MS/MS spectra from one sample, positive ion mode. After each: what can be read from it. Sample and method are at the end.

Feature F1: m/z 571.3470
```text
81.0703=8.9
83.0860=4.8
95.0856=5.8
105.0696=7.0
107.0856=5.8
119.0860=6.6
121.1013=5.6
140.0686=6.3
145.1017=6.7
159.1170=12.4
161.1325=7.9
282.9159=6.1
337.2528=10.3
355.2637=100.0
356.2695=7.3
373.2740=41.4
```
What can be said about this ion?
Ion C30H51O10+, likely [M+H]+ of C30H50O10; structure open. Much of the strong signal is not assigned to this ion. RT 4.2 min.

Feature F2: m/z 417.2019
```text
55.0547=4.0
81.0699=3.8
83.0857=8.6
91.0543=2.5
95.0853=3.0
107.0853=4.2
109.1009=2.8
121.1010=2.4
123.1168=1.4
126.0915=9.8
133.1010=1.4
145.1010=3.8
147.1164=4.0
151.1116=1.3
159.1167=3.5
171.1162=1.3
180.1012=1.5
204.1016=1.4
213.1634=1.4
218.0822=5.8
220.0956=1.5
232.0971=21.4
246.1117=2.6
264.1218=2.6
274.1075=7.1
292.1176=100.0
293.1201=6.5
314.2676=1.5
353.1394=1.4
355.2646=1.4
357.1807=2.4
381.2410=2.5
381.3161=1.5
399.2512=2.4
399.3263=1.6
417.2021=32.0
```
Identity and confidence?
Formula candidates: C22H29N2O6+ 0.61. The first would be C22H28N2O6 as [M+H]+. Under C22H29N2O6+: assigned ions: 292.1176 C15H18NO5+, 274.1075 C15H16NO4+, 232.0971 C13H14NO3+, 218.0822 C12H12NO3+, 147.1164 C11H15+, 126.0915 C7H12NO+, 107.0853 C8H11+, 83.0857 C6H11+. RT 4.4 min.

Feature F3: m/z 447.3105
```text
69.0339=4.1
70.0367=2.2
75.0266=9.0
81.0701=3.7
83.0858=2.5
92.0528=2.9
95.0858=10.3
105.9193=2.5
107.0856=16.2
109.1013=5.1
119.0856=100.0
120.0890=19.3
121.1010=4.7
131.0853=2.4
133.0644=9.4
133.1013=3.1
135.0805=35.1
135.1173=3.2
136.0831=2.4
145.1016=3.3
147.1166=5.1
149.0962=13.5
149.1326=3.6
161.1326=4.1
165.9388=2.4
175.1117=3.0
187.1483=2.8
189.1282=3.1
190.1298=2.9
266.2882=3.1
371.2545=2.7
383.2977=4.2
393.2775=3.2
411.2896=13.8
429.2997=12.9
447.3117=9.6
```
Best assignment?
Ion formula C27H43O5+; adduct and structure open. This scan alone may not settle the call. RT 5.5 min.
Peaks: 69.0339 = C4H5O+; 95.0858 = C7H11+; 107.0856 = C8H11+; 109.1013 = C8H13+; 119.0856 = C9H11+; 121.1010 = C9H13+; 133.0644 = C9H9O+; 135.0805 = C9H11O+; 147.1166 = C11H15+; 149.0962 = C10H13O+; 161.1326 = C12H17+; 411.2896 = C27H39O3+ (loss of 2 H2O); 429.2997 = C27H41O4+ (loss of H2O); 447.3117 = C27H43O5+ precursor

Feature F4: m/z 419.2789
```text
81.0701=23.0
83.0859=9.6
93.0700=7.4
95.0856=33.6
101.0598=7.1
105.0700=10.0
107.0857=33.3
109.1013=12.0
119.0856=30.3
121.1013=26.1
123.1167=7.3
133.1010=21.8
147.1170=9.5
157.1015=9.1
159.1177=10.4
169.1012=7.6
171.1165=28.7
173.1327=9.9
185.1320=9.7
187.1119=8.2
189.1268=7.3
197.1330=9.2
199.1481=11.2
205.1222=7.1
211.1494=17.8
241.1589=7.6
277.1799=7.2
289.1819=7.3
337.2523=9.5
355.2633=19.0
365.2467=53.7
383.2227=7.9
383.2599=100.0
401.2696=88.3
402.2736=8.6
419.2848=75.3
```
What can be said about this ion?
Neutral losses: H2O to 401.2696, 3 H2O to 365.2467, CH2O2 + H2O to 355.2633. By mass alone: 173.1327 C13H17+, 171.1165 C13H15+, 169.1012 C13H13+, 157.1015 C12H13+, 147.1170 C11H15+, 133.1010 C10H13+, 123.1167 C9H15+, 121.1013 C9H13+, 119.0856 C9H11+, 109.1013 C8H13+, 107.0857 C8H11+, 105.0700 C8H9+, 101.0598 C5H9O2+, 95.0856 C7H11+, 93.0700 C7H9+, 83.0859 C6H11+, 81.0701 C6H9+. RT 4.6 min.

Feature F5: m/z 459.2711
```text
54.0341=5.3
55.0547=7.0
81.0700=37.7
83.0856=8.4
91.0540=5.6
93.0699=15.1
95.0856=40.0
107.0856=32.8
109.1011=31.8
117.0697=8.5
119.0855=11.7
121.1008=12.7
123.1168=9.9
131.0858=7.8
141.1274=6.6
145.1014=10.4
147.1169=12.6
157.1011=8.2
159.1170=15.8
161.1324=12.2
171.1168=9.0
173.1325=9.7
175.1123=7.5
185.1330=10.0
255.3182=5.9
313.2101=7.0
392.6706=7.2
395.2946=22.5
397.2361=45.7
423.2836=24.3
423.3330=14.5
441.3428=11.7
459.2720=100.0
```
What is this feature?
Ion formula probably C25H40NaO6+. RT 4.8 min.
Peaks: 55.0547 = C4H7+; 81.0700 = C6H9+; 83.0856 = C6H11+; 91.0540 = C7H7+; 93.0699 = C7H9+; 95.0856 = C7H11+; 107.0856 = C8H11+; 109.1011 = C8H13+; 117.0697 = C9H9+; 119.0855 = C9H11+; 121.1008 = C9H13+; 123.1168 = C9H15+; 131.0858 = C10H11+; 141.1274 = C9H17O+; 145.1014 = C11H13+; 147.1169 = C11H15+; 157.1011 = C12H13+; 159.1170 = C12H15+; 161.1324 = C12H17+; 171.1168 = C13H15+; 173.1325 = C13H17+; 175.1123 = C12H15O+; 185.1330 = C14H17+; 459.2720 = C25H40NaO6+ precursor

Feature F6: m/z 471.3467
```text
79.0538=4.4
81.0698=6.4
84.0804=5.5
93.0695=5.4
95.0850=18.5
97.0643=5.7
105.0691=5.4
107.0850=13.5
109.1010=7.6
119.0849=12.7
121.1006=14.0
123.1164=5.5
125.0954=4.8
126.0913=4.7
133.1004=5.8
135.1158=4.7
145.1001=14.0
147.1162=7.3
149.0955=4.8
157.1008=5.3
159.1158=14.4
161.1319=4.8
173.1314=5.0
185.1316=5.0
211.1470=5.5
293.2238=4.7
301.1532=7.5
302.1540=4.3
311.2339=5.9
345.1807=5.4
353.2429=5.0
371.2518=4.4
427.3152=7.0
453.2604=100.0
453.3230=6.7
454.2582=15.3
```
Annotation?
Ion formula C30H47O4+; adduct and structure open. This scan alone may not settle the call. RT 4.3 min.

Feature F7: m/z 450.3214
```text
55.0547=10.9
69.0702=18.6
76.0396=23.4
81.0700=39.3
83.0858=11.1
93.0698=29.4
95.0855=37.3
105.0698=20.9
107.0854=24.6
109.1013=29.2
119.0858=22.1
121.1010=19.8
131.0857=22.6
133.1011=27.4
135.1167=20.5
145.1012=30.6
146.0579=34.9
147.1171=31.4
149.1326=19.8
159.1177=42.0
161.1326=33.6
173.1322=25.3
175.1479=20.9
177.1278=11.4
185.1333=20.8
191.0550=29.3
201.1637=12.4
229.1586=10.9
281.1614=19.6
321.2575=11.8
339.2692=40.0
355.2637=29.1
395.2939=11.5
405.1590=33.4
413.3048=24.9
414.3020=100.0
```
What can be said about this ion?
Ion C26H44NO5+, likely [M+H]+ of C26H43NO5; structure open. Class: Steroids and steroid derivatives. RT 4.6 min.
Peaks: 55.0547 = C4H7+; 69.0702 = C5H9+; 76.0396 = C2H6NO2+; 81.0700 = C6H9+; 83.0858 = C6H11+; 93.0698 = C7H9+; 95.0855 = C7H11+; 105.0698 = C8H9+; 107.0854 = C8H11+; 109.1013 = C8H13+; 119.0858 = C9H11+; 121.1010 = C9H13+; 131.0857 = C10H11+; 133.1011 = C10H13+; 135.1167 = C10H15+; 145.1012 = C11H13+; 147.1171 = C11H15+; 149.1326 = C11H17+; 159.1177 = C12H15+; 161.1326 = C12H17+; 173.1322 = C13H17+; 175.1479 = C13H19+; 177.1278 = C12H17O+; 185.1333 = C14H17+; 201.1637 = C15H21+; 229.1586 = C16H21O+; 281.1614 = C15H23NO4+•; 321.2575 = C24H33+ (loss of C2H11NO5); 339.2692 = C24H35O+ (loss of C2H9NO4); 355.2637 = C24H35O2+ (loss of C2H9NO3); 414.3020 = C26H40NO3+ (loss of 2 H2O)
Chance of each structure for C26H43NO5 [M+H]+: 0.07 Glycohyodeoxycholic acid, CC(CCC(=O)NCC(=O)O)C1CCC2C3CC(O)C4CC(O)CCC4(C)C3CCC12C; 0.07 glycodeoxycholic acid, CC(CCC(=O)NCC(=O)O)C1CCC2C3CCC4CC(O)CCC4(C)C3CC(O)C12C; 0.86 something else

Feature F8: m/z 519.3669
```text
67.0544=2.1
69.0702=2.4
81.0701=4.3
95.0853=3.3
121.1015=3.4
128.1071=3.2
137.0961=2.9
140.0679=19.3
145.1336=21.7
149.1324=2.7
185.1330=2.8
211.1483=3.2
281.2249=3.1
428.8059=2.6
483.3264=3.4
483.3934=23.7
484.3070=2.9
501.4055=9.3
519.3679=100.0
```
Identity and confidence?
By mass alone: 149.1324 C11H17+, 145.1336 C7H17N2O+, 137.0961 C9H13O+, 128.1071 C7H14NO+, 121.1015 C9H13+, 95.0853 C7H11+, 81.0701 C6H9+, 69.0702 C5H9+, 67.0544 C5H7+. RT 4.8 min.

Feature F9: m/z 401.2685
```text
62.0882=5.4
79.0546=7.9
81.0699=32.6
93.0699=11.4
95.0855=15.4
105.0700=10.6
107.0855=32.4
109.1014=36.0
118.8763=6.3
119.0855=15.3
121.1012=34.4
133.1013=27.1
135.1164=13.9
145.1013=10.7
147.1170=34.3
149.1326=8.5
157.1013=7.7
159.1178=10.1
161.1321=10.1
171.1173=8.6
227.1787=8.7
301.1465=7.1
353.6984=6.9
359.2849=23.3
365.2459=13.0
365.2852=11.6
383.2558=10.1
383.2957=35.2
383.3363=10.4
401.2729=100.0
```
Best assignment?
By mass alone: 171.1173 C13H15+, 161.1321 C12H17+, 157.1013 C12H13+, 149.1326 C11H17+, 147.1170 C11H15+, 145.1013 C11H13+, 135.1164 C10H15+, 133.1013 C10H13+, 121.1012 C9H13+, 119.0855 C9H11+, 109.1014 C8H13+, 107.0855 C8H11+, 105.0700 C8H9+, 95.0855 C7H11+, 93.0699 C7H9+, 81.0699 C6H9+, 79.0546 C6H7+. RT 5.3 min.

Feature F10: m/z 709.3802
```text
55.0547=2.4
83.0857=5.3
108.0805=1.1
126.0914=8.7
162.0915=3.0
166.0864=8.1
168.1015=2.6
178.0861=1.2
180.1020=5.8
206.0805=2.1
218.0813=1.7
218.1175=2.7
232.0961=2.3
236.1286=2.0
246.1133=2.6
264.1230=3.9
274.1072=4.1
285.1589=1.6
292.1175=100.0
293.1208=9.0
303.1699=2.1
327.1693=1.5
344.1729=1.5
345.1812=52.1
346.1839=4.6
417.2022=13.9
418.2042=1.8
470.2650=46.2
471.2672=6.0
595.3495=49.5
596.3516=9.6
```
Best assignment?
By mass alone: 126.0914 C7H12NO+, 83.0857 C6H11+. RT 4.8 min.

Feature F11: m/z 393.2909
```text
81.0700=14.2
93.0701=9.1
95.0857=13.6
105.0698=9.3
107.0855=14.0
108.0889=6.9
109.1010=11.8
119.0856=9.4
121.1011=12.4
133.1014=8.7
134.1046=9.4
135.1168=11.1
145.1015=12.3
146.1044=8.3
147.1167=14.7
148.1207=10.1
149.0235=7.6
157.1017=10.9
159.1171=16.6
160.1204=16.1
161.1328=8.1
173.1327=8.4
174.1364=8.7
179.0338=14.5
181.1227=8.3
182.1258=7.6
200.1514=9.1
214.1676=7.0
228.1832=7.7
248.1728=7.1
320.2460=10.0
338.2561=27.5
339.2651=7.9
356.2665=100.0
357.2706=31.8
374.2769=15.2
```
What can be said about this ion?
By mass alone: 173.1327 C13H17+, 161.1328 C12H17+, 159.1171 C12H15+, 157.1017 C12H13+, 147.1167 C11H15+, 145.1015 C11H13+, 135.1168 C10H15+, 133.1014 C10H13+, 121.1011 C9H13+, 119.0856 C9H11+, 109.1010 C8H13+, 107.0855 C8H11+, 105.0698 C8H9+, 95.0857 C7H11+, 93.0701 C7H9+, 81.0700 C6H9+. RT 4.8 min.

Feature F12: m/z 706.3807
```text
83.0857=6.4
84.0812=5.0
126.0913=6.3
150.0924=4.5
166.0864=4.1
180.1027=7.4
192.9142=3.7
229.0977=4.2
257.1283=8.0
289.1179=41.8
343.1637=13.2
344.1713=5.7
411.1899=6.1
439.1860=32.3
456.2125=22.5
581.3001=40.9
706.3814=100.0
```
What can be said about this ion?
By mass alone: 126.0913 C7H12NO+, 84.0812 C5H10N+, 83.0857 C6H11+. RT 4.2 min.

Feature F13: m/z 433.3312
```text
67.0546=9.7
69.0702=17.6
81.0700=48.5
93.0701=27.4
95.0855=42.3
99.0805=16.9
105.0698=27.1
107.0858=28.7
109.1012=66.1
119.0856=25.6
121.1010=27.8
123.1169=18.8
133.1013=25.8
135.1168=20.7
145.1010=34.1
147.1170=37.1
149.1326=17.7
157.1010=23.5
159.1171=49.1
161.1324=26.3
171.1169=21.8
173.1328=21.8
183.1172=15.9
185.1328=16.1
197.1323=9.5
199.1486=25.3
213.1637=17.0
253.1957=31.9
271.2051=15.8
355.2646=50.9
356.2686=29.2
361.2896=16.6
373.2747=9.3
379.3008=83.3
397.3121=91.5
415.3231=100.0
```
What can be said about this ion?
Ion formula C27H45O4+; adduct and structure open. Class: Steroids and steroid derivatives. RT 4.5 min.
Peaks: 67.0546 = C5H7+; 69.0702 = C5H9+; 81.0700 = C6H9+; 93.0701 = C7H9+; 95.0855 = C7H11+; 99.0805 = C6H11O+; 105.0698 = C8H9+; 107.0858 = C8H11+; 109.1012 = C8H13+; 119.0856 = C9H11+; 121.1010 = C9H13+; 123.1169 = C9H15+; 133.1013 = C10H13+; 135.1168 = C10H15+; 145.1010 = C11H13+; 147.1170 = C11H15+; 149.1326 = C11H17+; 157.1010 = C12H13+; 159.1171 = C12H15+; 161.1324 = C12H17+; 171.1169 = C13H15+; 173.1328 = C13H17+; 183.1172 = C14H15+; 185.1328 = C14H17+; 197.1323 = C15H17+; 199.1486 = C15H19+; 213.1637 = C16H21+; 271.2051 = C19H27O+ (loss of C8H18O3); 355.2646 = C24H35O2+ (loss of C3H10O2); 361.2896 = C27H37+ (loss of H8O4); 373.2747 = C24H37O3+ (loss of C3H8O); 379.3008 = C27H39O+ (loss of 3 H2O)

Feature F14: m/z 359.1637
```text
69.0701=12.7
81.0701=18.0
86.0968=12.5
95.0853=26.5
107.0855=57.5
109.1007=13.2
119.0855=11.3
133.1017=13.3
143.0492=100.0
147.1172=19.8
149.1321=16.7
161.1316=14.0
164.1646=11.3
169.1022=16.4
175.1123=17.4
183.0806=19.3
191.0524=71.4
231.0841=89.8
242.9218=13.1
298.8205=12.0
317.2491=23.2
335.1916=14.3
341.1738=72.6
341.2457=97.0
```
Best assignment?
By mass alone: 149.1321 C11H17+, 147.1172 C11H15+, 133.1017 C10H13+, 119.0855 C9H11+, 109.1007 C8H13+, 107.0855 C8H11+, 95.0853 C7H11+, 86.0968 C5H12N+, 81.0701 C6H9+, 69.0701 C5H9+. RT 4.9 min.

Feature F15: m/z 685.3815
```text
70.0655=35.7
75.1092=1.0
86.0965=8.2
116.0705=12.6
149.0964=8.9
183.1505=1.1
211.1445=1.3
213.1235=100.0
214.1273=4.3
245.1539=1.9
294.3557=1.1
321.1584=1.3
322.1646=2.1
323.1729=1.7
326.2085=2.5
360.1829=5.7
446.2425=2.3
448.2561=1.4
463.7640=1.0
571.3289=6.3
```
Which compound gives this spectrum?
By mass alone: 149.0964 C10H13O+, 116.0705 C5H10NO2+, 86.0965 C5H12N+, 70.0655 C4H8N+. Commonly read as 70.0655 (proline immonium), though other structures fit. RT 5.2 min.

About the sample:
Source: Rattus norvegicus
MS platform: maXis
Sample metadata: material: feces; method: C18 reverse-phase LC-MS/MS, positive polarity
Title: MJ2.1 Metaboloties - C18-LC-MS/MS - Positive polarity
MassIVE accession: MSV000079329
